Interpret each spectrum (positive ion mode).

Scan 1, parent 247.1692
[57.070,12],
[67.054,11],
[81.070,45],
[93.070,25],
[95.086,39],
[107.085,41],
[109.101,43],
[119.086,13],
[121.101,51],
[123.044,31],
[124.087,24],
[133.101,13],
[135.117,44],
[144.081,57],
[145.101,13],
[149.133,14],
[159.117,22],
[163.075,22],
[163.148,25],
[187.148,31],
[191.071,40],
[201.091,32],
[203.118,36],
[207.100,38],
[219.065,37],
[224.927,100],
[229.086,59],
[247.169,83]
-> Tentative composition C16H23O2+. Retention 1.6 min.
Fragment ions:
247.169: precursor
187.148: C14H19+ (C2H4O2 lost)
163.148: C12H19+ (C4H4O2 lost)
163.075: C10H11O2+ (C6H12 lost)
159.117: C12H15+ (C4H8O2 lost)
149.133: C11H17+ (C5H6O2 lost)
145.101: C11H13+
135.117: C10H15+
133.101: C10H13+
123.044: C7H7O2+
121.101: C9H13+
119.086: C9H11+
109.101: C8H13+
107.085: C8H11+
95.086: C7H11+
93.070: C7H9+
81.070: C6H9+
67.054: C5H7+
57.070: C4H9+

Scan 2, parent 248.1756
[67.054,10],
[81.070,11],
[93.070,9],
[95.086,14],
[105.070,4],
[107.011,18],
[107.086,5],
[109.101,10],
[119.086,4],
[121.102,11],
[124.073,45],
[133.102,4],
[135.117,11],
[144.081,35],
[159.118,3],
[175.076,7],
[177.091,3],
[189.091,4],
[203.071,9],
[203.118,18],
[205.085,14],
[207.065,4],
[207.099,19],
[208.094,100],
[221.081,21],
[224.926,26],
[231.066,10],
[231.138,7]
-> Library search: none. No formula scored well. Losses from the precursor: C2H7N to 203.118. By mass alone: 144.081 C10H10N+, 135.117 C10H15+, 121.102 C9H13+, 109.101 C8H13+, 95.086 C7H11+, 93.070 C7H9+, 81.070 C6H9+, 67.054 C5H7+. Retention 2.0 min.

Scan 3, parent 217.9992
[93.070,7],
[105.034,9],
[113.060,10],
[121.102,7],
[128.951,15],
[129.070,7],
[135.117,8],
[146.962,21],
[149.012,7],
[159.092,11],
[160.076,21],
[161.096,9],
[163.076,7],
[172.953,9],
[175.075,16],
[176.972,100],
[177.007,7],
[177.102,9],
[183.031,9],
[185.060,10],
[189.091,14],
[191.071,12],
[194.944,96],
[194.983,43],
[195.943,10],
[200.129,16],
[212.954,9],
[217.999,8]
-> Reads as iron adduct ion (FeC5H10N2O4+). Retention 2.4 min.

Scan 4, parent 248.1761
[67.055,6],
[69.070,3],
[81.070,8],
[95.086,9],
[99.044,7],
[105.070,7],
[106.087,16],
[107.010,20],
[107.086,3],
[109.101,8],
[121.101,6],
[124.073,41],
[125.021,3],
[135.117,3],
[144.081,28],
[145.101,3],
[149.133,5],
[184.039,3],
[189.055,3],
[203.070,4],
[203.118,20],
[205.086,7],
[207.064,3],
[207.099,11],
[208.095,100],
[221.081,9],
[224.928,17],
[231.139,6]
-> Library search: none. No formula scored well. Losses from the precursor: C2H7N to 203.118. By mass alone: 149.133 C11H17+, 144.081 C10H10N+, 121.101 C9H13+, 109.101 C8H13+, 105.070 C8H9+, 95.086 C7H11+, 81.070 C6H9+, 67.055 C5H7+. Retention 2.4 min.

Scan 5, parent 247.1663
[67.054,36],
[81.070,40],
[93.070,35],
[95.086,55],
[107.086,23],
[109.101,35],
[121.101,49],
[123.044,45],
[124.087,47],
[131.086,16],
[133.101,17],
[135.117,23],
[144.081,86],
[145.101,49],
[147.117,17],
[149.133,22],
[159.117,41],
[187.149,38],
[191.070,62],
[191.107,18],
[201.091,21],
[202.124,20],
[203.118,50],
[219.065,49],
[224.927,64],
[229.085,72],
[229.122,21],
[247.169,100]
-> Tentative composition C12H19N6+. This spectrum alone may not be enough to confirm it. Retention 2.7 min.
Fragment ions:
247.169: precursor
124.087: C6H10N3+
109.101: C8H13+
107.086: C8H11+
95.086: C7H11+
93.070: C7H9+
81.070: C6H9+
67.054: C5H7+

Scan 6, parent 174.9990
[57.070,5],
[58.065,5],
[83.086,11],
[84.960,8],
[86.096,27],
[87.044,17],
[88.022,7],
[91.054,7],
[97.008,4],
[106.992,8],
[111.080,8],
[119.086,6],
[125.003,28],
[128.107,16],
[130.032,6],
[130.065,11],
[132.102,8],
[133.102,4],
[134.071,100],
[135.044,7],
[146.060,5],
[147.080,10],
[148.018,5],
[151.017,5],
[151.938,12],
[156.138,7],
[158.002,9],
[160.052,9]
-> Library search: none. No formula scored well. Retention 3.2 min.

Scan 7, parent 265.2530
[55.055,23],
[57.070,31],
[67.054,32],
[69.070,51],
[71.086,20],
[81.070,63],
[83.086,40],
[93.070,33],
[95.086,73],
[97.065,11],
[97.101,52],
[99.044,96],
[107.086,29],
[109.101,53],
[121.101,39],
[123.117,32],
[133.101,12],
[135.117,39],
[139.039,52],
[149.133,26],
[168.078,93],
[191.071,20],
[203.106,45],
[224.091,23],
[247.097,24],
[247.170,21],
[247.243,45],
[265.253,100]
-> Ion formula C18H33O+; adduct and structure open. Retention 3.4 min.
Fragment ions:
265.253: precursor
247.243: C18H31+ (H2O lost)
149.133: C11H17+
135.117: C10H15+
133.101: C10H13+
123.117: C9H15+
121.101: C9H13+
109.101: C8H13+
107.086: C8H11+
97.101: C7H13+
97.065: C6H9O+
95.086: C7H11+
93.070: C7H9+
83.086: C6H11+
81.070: C6H9+
71.086: C5H11+
69.070: C5H9+
67.054: C5H7+
57.070: C4H9+
55.055: C4H7+

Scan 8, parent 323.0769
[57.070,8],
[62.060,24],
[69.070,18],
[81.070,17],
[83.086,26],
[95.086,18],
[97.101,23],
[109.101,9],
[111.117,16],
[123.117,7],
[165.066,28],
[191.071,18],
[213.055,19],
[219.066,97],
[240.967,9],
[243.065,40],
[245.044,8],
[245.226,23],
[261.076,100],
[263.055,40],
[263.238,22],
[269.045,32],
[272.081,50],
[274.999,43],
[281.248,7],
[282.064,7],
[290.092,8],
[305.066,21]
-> Likely formula C15H14O8 ([M+H]+, ion C15H15O8+). A better scan would help confirm this. Retention 3.6 min.
Fragment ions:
305.066: C15H13O7+ (H2O lost)
269.045: C15H9O5+ (3 H2O lost)
263.055: C13H11O6+ (C2H4O2 lost)
261.076: C14H13O5+ (CH2O3 lost)
245.044: C13H9O5+ (C2H6O3 lost)
243.065: C14H11O4+ (CH4O4 lost)
219.066: C12H11O4+
213.055: C13H9O3+
191.071: C11H11O3+
95.086: C7H11+
81.070: C6H9+
69.070: C5H9+
57.070: C4H9+

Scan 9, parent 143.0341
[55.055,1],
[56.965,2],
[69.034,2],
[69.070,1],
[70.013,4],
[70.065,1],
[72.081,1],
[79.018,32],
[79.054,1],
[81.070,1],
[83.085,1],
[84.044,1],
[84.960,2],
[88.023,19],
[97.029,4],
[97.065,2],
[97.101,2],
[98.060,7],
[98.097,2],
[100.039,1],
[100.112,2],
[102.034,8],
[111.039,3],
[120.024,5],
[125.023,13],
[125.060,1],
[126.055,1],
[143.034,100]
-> Likely formula C6H6O4 ([M+H]+, ion C6H7O4+). Retention 4.4 min.
Fragment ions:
143.034: precursor
125.023: C6H5O3+ (H2O lost)
97.029: C5H5O2+ (CH2O2 lost)
79.018: C5H3O+ (CH2O2 + H2O lost)
69.034: C4H5O+ (C2H2O3 lost)
55.055: C4H7+ (C2O4 lost)

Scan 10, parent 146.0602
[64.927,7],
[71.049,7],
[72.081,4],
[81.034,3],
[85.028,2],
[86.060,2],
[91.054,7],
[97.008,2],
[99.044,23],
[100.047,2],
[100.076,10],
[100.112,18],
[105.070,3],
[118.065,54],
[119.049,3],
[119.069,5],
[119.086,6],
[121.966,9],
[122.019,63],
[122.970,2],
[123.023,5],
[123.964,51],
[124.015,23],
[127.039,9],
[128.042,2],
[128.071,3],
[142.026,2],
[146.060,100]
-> Tentative composition C9H8NO+. This spectrum alone may not be enough to confirm it. Some main peaks are unassigned, so the spectrum may be mixed. Retention 4.7 min.

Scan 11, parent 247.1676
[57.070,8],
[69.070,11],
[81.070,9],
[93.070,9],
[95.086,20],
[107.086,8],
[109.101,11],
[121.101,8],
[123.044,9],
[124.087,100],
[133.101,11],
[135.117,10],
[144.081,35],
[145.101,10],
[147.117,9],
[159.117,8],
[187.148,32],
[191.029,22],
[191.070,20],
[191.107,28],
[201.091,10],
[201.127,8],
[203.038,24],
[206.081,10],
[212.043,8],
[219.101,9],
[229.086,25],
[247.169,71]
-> Possibly a dimer of the ion at 124.087. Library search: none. No formula scored well. By mass alone: 159.117 C12H15+, 147.117 C11H15+, 145.101 C11H13+, 135.117 C10H15+, 133.101 C10H13+, 124.087 C6H10N3+, 123.044 C7H7O2+, 121.101 C9H13+, 109.101 C8H13+, 107.086 C8H11+, 95.086 C7H11+, 93.070 C7H9+, 81.070 C6H9+, 69.070 C5H9+, 57.070 C4H9+. Retention 4.8 min.

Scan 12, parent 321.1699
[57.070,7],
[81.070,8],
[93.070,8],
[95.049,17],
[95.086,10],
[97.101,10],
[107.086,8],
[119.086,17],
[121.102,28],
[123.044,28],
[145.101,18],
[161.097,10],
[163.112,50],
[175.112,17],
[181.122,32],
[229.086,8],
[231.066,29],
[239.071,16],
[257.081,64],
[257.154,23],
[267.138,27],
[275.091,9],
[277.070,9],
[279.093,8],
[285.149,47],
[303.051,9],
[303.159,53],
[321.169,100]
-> Likely formula C18H24O5 ([M+H]+, ion C18H25O5+). Retention 5.1 min.
Fragment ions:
321.169: precursor
303.159: C18H23O4+ (H2O lost)
285.149: C18H21O3+ (2 H2O lost)
267.138: C18H19O2+ (3 H2O lost)
257.154: C17H21O2+ (CH2O2 + H2O lost)
181.122: C11H17O2+
175.112: C12H15O+
163.112: C11H15O+
161.097: C11H13O+
145.101: C11H13+
123.044: C7H7O2+
121.102: C9H13+
119.086: C9H11+
107.086: C8H11+
97.101: C7H13+
95.086: C7H11+
95.049: C6H7O+
93.070: C7H9+
81.070: C6H9+
57.070: C4H9+

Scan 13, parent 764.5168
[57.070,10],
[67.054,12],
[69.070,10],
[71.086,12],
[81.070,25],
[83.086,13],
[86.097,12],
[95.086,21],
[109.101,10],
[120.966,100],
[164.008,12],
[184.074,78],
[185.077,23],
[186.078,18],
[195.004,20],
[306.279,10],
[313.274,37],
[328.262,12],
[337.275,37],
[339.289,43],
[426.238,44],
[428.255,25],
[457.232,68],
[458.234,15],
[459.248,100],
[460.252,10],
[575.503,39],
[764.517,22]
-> Tentatively the lipid PE 36:3 (C41H76NO8P, [M+Na]+). Another ion of the same compound would help confirm this. Retention 7.5 min.
Fragment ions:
764.517: precursor
459.248: C21H41NaO7P+
457.232: C21H39NaO7P+
426.238: C20H38NNaO5P+
339.289: C21H39O3+
337.275: C21H37O3+
328.262: C20H35NNaO+
313.274: C19H37O3+
306.279: C20H36NO+
195.004: C3H9NaO6P+
164.008: C2H8NNaO4P+
109.101: C8H13+
95.086: C7H11+
86.097: C5H12N+
83.086: C6H11+
81.070: C6H9+
71.086: C5H11+
69.070: C5H9+
67.054: C5H7+
57.070: C4H9+

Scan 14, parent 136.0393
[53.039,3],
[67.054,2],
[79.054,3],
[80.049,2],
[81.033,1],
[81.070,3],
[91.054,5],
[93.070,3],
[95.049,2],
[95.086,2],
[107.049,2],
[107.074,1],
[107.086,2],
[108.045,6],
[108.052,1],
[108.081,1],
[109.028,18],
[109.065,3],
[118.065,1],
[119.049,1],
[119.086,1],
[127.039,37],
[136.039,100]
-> Ion formula C7H6NO2+; adduct and structure open. Retention 8.6 min.

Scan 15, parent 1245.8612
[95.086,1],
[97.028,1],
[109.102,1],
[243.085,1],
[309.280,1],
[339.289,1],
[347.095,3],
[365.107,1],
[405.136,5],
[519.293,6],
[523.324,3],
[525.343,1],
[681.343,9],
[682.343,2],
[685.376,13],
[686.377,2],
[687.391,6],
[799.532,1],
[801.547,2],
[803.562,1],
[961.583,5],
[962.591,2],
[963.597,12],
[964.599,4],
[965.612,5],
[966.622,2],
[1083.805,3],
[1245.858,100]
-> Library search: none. No formula scored well. By mass alone: 109.102 C8H13+, 97.028 C5H5O2+, 95.086 C7H11+. Retention 10.2 min.

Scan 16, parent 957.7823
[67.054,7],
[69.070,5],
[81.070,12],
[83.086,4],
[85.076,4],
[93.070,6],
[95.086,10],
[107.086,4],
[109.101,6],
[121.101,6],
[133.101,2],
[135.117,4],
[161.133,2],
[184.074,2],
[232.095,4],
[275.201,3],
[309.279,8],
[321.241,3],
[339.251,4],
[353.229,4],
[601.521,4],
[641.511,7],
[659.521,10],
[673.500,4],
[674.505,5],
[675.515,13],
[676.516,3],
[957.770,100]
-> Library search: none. No formula scored well. By mass alone: 161.133 C12H17+, 135.117 C10H15+, 133.101 C10H13+, 121.101 C9H13+, 109.101 C8H13+, 107.086 C8H11+, 95.086 C7H11+, 93.070 C7H9+, 85.076 C4H9N2+, 83.086 C6H11+, 81.070 C6H9+, 69.070 C5H9+, 67.054 C5H7+. Retention 11.7 min.

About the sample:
Sample origin: Alternaria
Acquired on: Q Exactive
Preparation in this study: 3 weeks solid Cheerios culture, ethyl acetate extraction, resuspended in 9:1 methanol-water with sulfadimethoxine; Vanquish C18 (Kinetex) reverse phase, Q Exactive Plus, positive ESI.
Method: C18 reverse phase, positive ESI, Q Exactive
Time: 3 weeks
Extract: ethyl acetate
Material: fungal culture extract
Title: Chemical and Genetic Fungal Diversity
